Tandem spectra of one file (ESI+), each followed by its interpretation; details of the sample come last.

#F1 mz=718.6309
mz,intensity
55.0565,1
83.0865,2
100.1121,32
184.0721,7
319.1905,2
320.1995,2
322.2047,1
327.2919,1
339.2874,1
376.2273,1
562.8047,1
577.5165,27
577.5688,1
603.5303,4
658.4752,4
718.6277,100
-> By mass alone: 100.1121 C6H14N+, 83.0865 C6H11+. No confident formula. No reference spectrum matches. tR 470 s.

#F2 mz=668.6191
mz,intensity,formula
83.0883,3,
100.1130,53,C6H14N+
296.1969,3,
309.2777,3,C20H37O2+
313.2744,3,C19H37O3+
339.2907,5,C21H39O3+
385.2737,8,
552.4437,3,
577.5096,3,
577.5384,3,
581.6003,4,
608.4656,5,
633.5364,6,
650.6166,3,
668.6157,100,precursor
-> Tentative composition C41H82NO5+. tR 478 s.
Structure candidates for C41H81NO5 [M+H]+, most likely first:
CCCCCCCCCCCCCCCC(=O)OCC(COCCN(CC)CC)OC(=O)CCCCCCCCCCCCCCC (in silico): 0.14
something else: 0.86

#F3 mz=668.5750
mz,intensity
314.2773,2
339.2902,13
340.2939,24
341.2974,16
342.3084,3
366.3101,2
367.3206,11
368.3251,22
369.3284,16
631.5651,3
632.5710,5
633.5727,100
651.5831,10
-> Composition C42H79KNO2+; not identified further. Another ion of the same compound would help confirm this. Some main peaks are unassigned, so the spectrum may be mixed. tR 516 s.

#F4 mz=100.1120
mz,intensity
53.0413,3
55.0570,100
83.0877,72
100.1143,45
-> Tentative composition C6H14N+. This scan alone may not settle the call. tR 526 s.

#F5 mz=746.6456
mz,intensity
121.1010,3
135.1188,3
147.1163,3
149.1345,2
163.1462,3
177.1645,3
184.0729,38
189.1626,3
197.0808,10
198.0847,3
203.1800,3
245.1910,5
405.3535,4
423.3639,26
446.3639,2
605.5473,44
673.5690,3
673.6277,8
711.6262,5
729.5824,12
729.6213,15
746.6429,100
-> Losses from the precursor: NH3 to 729.6213. By mass alone: 121.1010 C9H13+. No confident formula. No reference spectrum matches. tR 535 s.

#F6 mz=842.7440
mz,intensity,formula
184.0733,8,
312.3271,5,C20H42NO+
368.3895,2,
644.6696,3,
662.6807,62,C44H88NO2+
680.6916,100,C44H90NO3+
701.6385,2,
-> Probably HexCer 44:0;O2, C50H99NO8, as [M+H]+. tR 538 s.

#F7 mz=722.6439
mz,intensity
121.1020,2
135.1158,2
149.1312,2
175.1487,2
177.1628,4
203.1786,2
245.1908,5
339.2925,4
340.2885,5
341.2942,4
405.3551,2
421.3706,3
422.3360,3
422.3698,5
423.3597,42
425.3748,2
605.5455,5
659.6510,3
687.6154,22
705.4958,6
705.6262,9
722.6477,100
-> By mass alone: 121.1020 C9H13+. No confident formula. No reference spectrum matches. tR 539 s.

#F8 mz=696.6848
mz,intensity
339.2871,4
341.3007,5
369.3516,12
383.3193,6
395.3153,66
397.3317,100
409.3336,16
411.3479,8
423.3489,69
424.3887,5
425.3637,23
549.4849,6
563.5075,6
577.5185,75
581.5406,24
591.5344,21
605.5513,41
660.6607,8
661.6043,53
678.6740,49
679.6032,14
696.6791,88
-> Tentative composition C44H90NO4+. tR 549 s.

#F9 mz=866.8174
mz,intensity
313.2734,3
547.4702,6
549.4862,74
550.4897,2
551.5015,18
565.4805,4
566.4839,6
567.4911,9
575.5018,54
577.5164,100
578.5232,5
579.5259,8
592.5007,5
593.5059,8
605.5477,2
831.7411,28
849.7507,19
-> Tentative composition C54H108NO6+. Some main peaks are unassigned, so the spectrum may be mixed. tR 567 s.

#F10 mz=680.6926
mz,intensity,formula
294.3170,4,C20H40N+
295.2266,3,
312.3266,7,C20H42NO+
330.3365,3,C20H44NO2+
368.3895,4,C24H50NO+
369.3519,18,C27H45+
495.2686,3,
551.3274,5,
593.6126,2,
607.3863,5,
644.6679,5,C44H86NO+ (2 H2O lost)
662.6789,80,C44H88NO2+ (H2O lost)
663.4528,16,
663.5709,6,
680.6890,100,precursor
-> Probably Cer 44:0;O2, C44H89NO3, as [M+H]+. This scan alone may not settle the call. tR 570 s.

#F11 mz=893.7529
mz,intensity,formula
339.2909,4,C21H39O3+
340.2932,2,
550.4907,3,
574.4899,3,
575.5031,52,
576.5072,96,
577.5168,18,
578.5215,31,
592.5004,5,
593.5087,13,C32H69N2O7+
594.5151,17,
601.5192,7,
602.5212,15,
603.5341,47,
604.5378,100,
605.5447,3,
606.5474,5,C38H72NO4+
619.5272,5,
620.5334,11,
840.7466,5,
858.7617,70,
876.7713,24,
-> Tentative composition C53H101N2O8+. Another ion of the same compound would help confirm this. tR 571 s.

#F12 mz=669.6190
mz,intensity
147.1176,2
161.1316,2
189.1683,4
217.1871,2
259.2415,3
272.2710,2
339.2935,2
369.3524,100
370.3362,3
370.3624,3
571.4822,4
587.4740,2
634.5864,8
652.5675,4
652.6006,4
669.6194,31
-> Candidate ion formulas, none certain: C45H81O3+ (score 0.48, explains 46%). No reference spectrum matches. tR 585 s.

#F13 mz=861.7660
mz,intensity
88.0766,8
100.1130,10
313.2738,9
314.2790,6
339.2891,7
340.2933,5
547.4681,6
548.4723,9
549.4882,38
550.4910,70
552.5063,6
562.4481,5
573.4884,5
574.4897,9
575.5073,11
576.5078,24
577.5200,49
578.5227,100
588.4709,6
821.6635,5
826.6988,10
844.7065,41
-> By mass alone: 100.1130 C6H14N+, 88.0766 C4H10NO+. No confident formula. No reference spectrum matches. tR 586 s.

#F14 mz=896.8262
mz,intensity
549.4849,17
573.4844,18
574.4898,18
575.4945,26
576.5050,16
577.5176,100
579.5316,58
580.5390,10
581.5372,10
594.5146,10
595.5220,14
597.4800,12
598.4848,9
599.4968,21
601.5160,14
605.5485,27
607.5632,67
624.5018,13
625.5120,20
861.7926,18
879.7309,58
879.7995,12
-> Losses from the precursor: NH3 to 879.7995, H2O + NH3 to 861.7926. No confident formula. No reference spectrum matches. tR 599 s.

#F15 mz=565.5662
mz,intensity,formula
116.9699,1,
195.0352,5,
268.9414,1,
281.2937,9,
282.2787,29,C18H36NO+
299.3052,9,C18H39N2O+
309.3267,11,C20H41N2+
310.3101,29,C20H40NO+
311.0008,1,
327.3351,10,
329.0089,1,
353.0409,1,
371.0559,11,
372.0602,2,
547.5670,1,
565.5663,100,precursor
-> Tentative composition C36H73N2O2+. This spectrum alone may not be enough to confirm it. tR 605 s.
Structure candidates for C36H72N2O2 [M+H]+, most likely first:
N-[2-(hexadecanoylamino)ethyl]octadecanamide, CCCCCCCCCCCCCCCCCC(=O)NCCNC(=O)CCCCCCCCCCCCCCC: 0.11
CCCCCCCCCCCCCCCC(=O)NCCN(CC)C(=O)CCCCCCCCCCCCCCC (in silico): 0.05
something else: 0.84

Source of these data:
Sample origin: Homo sapiens
This injection: material: cultured liver cells; strain: Huh-7; method: positive mode QTOF
Study: Metabolomics Workbench ST000665 - GNPS - Nonalcoholic fatty liver disease (NAFLD) Studies
